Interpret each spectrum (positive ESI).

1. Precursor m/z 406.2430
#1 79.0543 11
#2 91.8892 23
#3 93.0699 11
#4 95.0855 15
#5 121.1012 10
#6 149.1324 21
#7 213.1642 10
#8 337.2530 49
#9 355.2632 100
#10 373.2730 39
Best ion formula, uncertain: C19H36NO8+. This scan alone may not settle the call. Some main peaks are unassigned, so the spectrum may be mixed. Observed at 4.9 min.

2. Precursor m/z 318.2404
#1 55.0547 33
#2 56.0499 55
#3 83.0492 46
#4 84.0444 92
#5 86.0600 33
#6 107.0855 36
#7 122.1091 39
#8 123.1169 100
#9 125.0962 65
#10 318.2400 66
Small ions: 125.0962 C8H13O+, 123.1169 C9H15+, 107.0855 C8H11+, 86.0600 C4H8NO+, 84.0444 C4H6NO+, 83.0492 C5H7O+, 56.0499 C3H6N+, 55.0547 C4H7+. Possible markers: 84.0444 (glutamate or glutamine fragment). Observed at 4.9 min.

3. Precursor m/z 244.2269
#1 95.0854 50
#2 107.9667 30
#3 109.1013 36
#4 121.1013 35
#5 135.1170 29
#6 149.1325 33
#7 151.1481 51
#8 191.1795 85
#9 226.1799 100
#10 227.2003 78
The ion is C14H30NO2+. (p = 0.97). Observed at 4.9 min.
Peaks: 227.2003 C14H27O2+ (loss of NH3); 191.1795 C14H23+ (loss of 2 H2O + NH3); 151.1481 C11H19+ (loss of C3H11NO2); 149.1325 C11H17+ (loss of C3H13NO2); 121.1013 C9H13+; 109.1013 C8H13+; 95.0854 C7H11+

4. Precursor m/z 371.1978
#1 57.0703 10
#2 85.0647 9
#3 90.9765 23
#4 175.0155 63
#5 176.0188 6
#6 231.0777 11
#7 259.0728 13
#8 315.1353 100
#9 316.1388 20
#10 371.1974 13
Best ion formula, uncertain: C19H32O5P+. Another ion of the same compound would help confirm this. (p = 0.78). Observed at 5.2 min.
Peaks: 371.1974 C19H32O5P+ (precursor); 315.1353 C15H24O5P+ (loss of C4H8); 259.0728 C11H16O5P+; 231.0777 C10H16O4P+; 175.0155 C6H8O4P+; 85.0647 C5H9O+; 57.0703 C4H9+

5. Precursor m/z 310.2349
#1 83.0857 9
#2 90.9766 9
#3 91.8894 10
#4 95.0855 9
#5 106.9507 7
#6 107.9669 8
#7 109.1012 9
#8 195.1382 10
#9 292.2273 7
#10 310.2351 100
The ion is C16H33NNaO3+. Another ion of the same compound would help confirm this. Observed at 4.8 min.

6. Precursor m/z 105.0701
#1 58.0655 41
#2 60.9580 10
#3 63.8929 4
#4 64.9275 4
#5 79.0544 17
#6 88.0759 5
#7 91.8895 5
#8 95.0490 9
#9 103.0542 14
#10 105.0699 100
The ion is C8H9+. This scan alone may not settle the call. Observed at 4.5 min.

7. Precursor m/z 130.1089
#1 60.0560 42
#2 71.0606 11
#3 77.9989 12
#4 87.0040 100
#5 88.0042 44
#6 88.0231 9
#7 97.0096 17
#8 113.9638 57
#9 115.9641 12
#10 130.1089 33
Ion C4H12N5+, likely [M+H]+ of C4H11N5; structure open. Some main peaks are unassigned, so the spectrum may be mixed. Observed at 5.2 min.

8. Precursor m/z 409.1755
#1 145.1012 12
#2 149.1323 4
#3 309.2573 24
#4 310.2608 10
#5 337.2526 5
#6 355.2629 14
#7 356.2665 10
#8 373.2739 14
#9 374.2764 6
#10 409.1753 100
Small ions: 149.1323 C11H17+, 145.1012 C11H13+. Observed at 4.7 min.

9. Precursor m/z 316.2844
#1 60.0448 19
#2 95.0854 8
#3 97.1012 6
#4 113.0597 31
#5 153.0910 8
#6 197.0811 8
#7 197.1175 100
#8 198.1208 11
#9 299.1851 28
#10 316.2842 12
Ion C18H38NO3+, likely [M+H]+ of C18H37NO3; structure open. Some main peaks are unassigned, so the spectrum may be mixed. Observed at 4.5 min.

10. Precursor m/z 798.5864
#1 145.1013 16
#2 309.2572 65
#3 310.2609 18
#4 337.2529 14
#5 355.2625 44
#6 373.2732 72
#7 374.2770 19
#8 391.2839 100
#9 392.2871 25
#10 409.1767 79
Tentatively 12-Ketolithocholic acid, CC(CCC(=O)O)C1CCC2C3CCC4CC(O)CCC4(C)C3CC(=O)C12C (C24H38O4, [2M+NH4]+). Another ion of the same compound would help confirm this. (p = 0.52). Observed at 4.7 min.
Peaks: 391.2839 C24H39O4+; 373.2732 C24H37O3+; 355.2625 C24H35O2+; 337.2529 C24H33O+; 309.2572 C23H33+; 145.1013 C11H13+

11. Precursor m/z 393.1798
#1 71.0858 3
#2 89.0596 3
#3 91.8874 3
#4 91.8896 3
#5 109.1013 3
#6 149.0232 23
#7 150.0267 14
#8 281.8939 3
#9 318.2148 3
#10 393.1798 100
Best ion formula, uncertain: C19H31NaO5P+. Another ion of the same compound would help confirm this. Observed at 5.2 min.

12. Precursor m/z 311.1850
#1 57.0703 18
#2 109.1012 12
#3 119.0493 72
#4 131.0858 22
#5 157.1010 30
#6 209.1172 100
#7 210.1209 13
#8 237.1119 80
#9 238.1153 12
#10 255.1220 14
Best ion formula, uncertain: C17H27O5+. This scan alone may not settle the call. (p = 0.86). Observed at 4.5 min.
Peaks: 255.1220 C13H19O5+ (loss of C4H8); 237.1119 C13H17O4+ (loss of C4H10O); 209.1172 C12H17O3+; 157.1010 C12H13+; 131.0858 C10H11+; 119.0493 C8H7O+; 109.1012 C8H13+; 57.0703 C4H9+

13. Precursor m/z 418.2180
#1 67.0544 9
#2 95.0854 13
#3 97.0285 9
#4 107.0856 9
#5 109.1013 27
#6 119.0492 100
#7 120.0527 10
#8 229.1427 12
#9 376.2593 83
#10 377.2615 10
Small ions: 109.1013 C8H13+, 107.0856 C8H11+, 97.0285 C5H5O2+, 95.0854 C7H11+, 67.0544 C5H7+. Observed at 4.6 min.

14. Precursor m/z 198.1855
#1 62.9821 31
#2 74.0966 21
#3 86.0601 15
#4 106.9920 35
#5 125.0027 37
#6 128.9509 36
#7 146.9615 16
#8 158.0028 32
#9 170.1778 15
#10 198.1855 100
The ion is C12H24NO+. This scan alone may not settle the call. Some main peaks are unassigned, so the spectrum may be mixed. Observed at 4.8 min.

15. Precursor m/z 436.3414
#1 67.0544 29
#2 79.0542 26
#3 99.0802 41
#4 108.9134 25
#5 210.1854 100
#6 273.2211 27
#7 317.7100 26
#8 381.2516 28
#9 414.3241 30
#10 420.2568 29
Best ion formula, uncertain: C26H46NO4+. (p = 0.83). Observed at 5.0 min.
Peaks: 273.2211 C19H29O+; 210.1854 C13H24NO+; 99.0802 C6H11O+; 79.0542 C6H7+; 67.0544 C5H7+

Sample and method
Source: Homo sapiens
Acquired on: Q Exactive
Sample: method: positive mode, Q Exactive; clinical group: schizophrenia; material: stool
Study: Schizophrenia and aging study
Keywords: Metabolomics, Stool, LC/MS
